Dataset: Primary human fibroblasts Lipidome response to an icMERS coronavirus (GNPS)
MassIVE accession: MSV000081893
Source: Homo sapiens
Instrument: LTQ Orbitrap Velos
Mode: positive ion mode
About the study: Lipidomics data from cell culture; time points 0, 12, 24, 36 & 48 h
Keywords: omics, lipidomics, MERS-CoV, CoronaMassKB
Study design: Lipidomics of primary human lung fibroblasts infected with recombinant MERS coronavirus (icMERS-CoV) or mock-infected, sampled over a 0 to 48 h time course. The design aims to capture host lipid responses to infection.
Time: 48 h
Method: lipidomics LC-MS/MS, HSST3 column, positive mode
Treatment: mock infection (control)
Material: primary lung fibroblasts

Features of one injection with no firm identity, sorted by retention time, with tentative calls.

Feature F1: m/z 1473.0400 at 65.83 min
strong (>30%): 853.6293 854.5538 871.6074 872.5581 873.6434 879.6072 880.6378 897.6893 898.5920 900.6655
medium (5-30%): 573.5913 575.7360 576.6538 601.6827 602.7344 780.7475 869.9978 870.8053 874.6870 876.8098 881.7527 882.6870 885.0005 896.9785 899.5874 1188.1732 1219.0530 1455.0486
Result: Ion formula probably C81H150NO17P2+. The selected precursor is its M+2 isotope peak.

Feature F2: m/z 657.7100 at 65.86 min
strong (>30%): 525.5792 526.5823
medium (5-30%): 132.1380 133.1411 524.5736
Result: Likely inorganic or metal-containing ion. (p = 0.80)

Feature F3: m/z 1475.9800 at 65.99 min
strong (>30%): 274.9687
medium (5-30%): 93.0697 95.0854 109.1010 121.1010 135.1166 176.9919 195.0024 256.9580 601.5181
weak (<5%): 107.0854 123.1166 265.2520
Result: Ion formula probably C81H146NaO17P2+. (p = 0.71).
Peaks:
- m/z 93.0697 C7H9+
- m/z 95.0854 C7H11+
- m/z 107.0854 C8H11+
- m/z 109.1010 C8H13+
- m/z 121.1010 C9H13+
- m/z 123.1166 C9H15+
- m/z 135.1166 C10H15+
- m/z 176.9919 C3H7NaO5P+
- m/z 195.0024 C3H9NaO6P+
- m/z 256.9580 C3H8NaO8P2+
- m/z 265.2520 C18H33O+
- m/z 274.9687 C3H10NaO9P2+

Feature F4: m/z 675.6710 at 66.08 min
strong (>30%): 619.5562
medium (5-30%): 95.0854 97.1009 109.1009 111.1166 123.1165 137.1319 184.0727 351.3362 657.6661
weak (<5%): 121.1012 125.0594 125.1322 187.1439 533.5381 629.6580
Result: By mass alone: 137.1319 C10H17+, 123.1165 C9H15+, 111.1166 C8H15+, 109.1009 C8H13+, 97.1009 C7H13+, 95.0854 C7H11+.

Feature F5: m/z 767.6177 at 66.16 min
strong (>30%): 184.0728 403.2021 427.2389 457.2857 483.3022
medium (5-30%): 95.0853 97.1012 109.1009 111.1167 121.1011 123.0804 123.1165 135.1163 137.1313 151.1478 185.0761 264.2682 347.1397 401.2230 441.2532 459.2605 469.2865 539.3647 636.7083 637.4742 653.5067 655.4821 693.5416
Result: By mass alone: 151.1478 C11H19+, 137.1313 C10H17+, 135.1163 C10H15+, 123.1165 C9H15+, 123.0804 C8H11O+, 121.1011 C9H13+, 111.1167 C8H15+, 109.1009 C8H13+, 97.1012 C7H13+, 95.0853 C7H11+.

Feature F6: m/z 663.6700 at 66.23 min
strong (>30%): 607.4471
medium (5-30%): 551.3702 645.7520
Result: Ion formula probably C43H87N2O2+. This ion alone may not settle the call. Much of the strong signal is not assigned to this ion.

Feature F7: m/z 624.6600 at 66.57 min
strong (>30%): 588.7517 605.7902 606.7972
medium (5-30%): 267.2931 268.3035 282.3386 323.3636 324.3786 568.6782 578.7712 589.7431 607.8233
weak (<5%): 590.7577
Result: Likely inorganic or metal-containing ion. (p = 0.65)

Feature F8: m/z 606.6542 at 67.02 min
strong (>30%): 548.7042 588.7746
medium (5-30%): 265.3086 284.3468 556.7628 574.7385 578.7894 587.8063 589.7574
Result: Likely inorganic or metal-containing ion. (p = 0.65)

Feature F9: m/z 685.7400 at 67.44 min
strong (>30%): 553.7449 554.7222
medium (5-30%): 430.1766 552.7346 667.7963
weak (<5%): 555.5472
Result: Likely inorganic or metal-containing ion. (p = 0.65)

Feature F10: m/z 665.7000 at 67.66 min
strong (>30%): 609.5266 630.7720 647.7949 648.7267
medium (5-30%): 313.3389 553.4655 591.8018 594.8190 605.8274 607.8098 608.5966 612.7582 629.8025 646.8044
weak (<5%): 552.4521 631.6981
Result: Likely inorganic or metal-containing ion. (p = 0.65)

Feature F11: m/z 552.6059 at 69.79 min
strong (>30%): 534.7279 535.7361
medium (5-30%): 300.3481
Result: Ion formula probably C37H78NO+.

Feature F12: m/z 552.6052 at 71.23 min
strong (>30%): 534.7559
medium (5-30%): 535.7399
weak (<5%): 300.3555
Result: Ion formula probably C37H78NO+. This scan alone may not settle the call.

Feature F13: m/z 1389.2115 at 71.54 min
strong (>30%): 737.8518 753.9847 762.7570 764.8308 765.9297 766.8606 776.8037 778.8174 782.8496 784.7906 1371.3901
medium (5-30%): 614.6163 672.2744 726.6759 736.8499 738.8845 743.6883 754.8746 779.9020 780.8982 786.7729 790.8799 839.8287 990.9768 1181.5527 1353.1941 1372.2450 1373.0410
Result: Losses from the precursor: 2 H2O to 1353.1941.

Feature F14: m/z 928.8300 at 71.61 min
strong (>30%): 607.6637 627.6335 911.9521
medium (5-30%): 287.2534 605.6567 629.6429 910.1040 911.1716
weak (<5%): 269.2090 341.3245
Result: Ion formula probably C59H110NO6+.

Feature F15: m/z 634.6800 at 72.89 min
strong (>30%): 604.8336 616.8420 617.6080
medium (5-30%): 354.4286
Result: Likely inorganic or metal-containing ion. (p = 0.65)

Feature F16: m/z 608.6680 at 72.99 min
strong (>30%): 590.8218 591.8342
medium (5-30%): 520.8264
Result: Ion formula probably C41H86NO+.

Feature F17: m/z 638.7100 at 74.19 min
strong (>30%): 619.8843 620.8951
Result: Likely inorganic or metal-containing ion. This scan alone may not settle the call. (p = 0.78)

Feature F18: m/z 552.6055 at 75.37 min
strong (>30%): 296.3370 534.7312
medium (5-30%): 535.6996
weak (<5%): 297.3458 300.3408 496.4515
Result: Likely inorganic or metal-containing ion. (p = 0.80)

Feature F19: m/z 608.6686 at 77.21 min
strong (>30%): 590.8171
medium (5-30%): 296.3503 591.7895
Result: Ion formula probably C41H86NO+.
